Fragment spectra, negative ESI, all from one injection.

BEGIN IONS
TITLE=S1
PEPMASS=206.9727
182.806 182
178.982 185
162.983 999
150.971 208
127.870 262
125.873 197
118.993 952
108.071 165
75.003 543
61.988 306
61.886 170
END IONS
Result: Likely inorganic or metal-containing ion. Retention time: 376 s. Collision energy 35.

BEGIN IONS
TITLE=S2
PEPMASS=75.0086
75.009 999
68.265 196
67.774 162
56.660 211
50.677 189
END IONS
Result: Ion formula C2H3O3-; adduct and structure open. This scan alone may not settle the call. Retention time: 372 s. Collision energy 35.

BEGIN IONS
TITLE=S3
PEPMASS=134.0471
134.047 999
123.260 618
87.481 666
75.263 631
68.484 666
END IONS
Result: Best ion formula, uncertain: C5H4N5-. This scan alone may not settle the call. Much of the strong signal is not assigned to this ion. Retention time: 371 s. Collision energy 35.

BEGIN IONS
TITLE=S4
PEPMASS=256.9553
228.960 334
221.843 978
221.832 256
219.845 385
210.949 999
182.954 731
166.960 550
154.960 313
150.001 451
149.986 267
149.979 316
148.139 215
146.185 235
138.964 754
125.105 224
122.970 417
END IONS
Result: Likely inorganic or metal-containing ion. Retention time: 377 s. Collision energy 35.

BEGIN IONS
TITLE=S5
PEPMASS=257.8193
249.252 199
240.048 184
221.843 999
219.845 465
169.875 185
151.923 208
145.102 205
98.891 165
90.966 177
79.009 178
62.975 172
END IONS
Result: Likely inorganic or metal-containing ion. Retention time: 376 s. Collision energy 35.

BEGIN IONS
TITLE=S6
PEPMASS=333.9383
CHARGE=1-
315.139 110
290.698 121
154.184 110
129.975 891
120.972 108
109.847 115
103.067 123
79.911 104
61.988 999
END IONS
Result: Likely salt cluster ion: C4H4NO11Na4-. Retention time: 376 s. Collision energy 35.

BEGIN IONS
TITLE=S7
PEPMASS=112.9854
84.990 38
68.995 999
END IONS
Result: Likely Trifluoroacetic acid, O=C(O)C(F)(F)F (C2HF3O2, [M-H]-). Class: Carboxylic acids and derivatives. Retention time: 372 s. Collision energy 35.
Structure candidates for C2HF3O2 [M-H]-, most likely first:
  Trifluoroacetic acid, O=C(O)C(F)(F)F, p=81%
  not listed, p=19%
Annotated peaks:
  68.995: CF3- loss of CO2

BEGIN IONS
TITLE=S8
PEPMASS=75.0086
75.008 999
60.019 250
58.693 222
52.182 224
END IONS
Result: Ion formula C2H3O3-; adduct and structure open. This scan alone may not settle the call. Retention time: 377 s. Collision energy 35.

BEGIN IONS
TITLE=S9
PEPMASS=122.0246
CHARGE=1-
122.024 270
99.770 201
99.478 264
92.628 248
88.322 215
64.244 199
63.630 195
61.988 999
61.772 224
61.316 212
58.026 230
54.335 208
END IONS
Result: Best ion formula, uncertain: C6H4NO2-. This scan alone may not settle the call. Much of the strong signal is not assigned to this ion. Retention time: 370 s. Collision energy 35.

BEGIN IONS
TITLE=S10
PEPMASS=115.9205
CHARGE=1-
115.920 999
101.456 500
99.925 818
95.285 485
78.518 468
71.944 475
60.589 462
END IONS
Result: Likely inorganic or metal-containing ion. This scan alone may not settle the call. Retention time: 378 s. Collision energy 35.

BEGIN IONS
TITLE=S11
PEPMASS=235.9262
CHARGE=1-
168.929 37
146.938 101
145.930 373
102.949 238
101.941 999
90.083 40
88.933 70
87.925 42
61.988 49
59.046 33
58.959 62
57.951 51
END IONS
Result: Likely inorganic or metal-containing ion. Retention time: 375 s. Collision energy 35.

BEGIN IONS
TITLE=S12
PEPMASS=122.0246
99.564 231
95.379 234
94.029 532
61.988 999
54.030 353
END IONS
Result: Best ion formula, uncertain: C6H4NO2-. This scan alone may not settle the call. Much of the strong signal is not assigned to this ion. Retention time: 376 s. Collision energy 35.

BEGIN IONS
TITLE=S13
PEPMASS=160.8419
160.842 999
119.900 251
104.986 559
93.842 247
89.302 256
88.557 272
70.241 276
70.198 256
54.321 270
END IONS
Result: Likely inorganic or metal-containing ion. This scan alone may not settle the call. Retention time: 373 s. Collision energy 35.

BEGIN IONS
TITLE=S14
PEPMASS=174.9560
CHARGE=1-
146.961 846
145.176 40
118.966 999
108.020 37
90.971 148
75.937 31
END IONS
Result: Likely calcium adduct ion: CaC3H3O6-. Retention time: 373 s. Collision energy 35.

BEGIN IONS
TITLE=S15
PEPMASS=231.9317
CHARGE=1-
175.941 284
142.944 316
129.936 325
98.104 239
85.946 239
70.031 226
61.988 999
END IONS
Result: Likely inorganic or metal-containing ion. Retention time: 370 s. Collision energy 35.

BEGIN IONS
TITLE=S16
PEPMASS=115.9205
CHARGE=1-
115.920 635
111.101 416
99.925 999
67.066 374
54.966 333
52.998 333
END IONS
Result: Likely inorganic or metal-containing ion. This scan alone may not settle the call. Retention time: 373 s. Collision energy 35.

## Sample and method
Organism or sample type: Vibrio cholerae
MS platform: Thermo Fusion Orbitrap
This injection: strain: N16961 background; method: rp neg; material: bacterial cells; sample source: Bacterial origin; factor: mutanat
Dataset: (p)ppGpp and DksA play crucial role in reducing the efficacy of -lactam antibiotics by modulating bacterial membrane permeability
